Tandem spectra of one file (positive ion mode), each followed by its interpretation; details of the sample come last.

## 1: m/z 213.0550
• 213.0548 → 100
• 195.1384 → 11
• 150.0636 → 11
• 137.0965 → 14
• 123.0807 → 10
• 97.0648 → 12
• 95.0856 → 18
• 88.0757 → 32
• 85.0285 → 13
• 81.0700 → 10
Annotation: By mass alone: 88.0757 C4H10NO+. Elutes at 3.9 min.

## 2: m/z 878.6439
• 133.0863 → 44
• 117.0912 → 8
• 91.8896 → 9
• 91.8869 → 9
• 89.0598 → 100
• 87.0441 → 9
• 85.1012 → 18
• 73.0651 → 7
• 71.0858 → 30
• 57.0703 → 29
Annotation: [M+NH4]+ of C43H88O16; a weak lead is CCCCCCCCCCCCCOCCOCCOCCOCCOCCOCCOCCOCCOCCOCCOCCOCCOCCOCCOCCO or something close to it. Elutes at 6.0 min.
Possible structures for C43H88O16 [M+NH4]+ (probability): CCCCCCCCCCCCCOCCOCCOCCOCCOCCOCCOCCOCCOCCOCCOCCOCCOCCOCCOCCO, p=0.28 | CC(C)CCCCCCCCCCOCCOCCOCCOCCOCCOCCOCCOCCOCCOCCOCCOCCOCCOCCOCCO, p=0.07 | none of these, p=0.65
Assigned peaks: 57.0703: C4H9+ | 71.0858: C5H11+ | 73.0651: C4H9O+ | 85.1012: C6H13+ | 87.0441: C4H7O2+ | 89.0598: C4H9O2+ | 117.0912: C6H13O2+ | 133.0863: C6H13O3+

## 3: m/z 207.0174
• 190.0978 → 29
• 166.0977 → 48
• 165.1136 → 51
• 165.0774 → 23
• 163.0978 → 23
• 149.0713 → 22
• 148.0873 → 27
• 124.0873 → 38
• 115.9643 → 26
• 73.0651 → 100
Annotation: No confident match or formula. Elutes at 7.1 min.

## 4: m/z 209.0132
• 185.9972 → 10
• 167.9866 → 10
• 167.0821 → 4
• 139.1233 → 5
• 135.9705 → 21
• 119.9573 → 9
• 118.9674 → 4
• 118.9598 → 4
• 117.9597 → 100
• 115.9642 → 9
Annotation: Reads as inorganic or metal-containing ion. Elutes at 8.3 min.

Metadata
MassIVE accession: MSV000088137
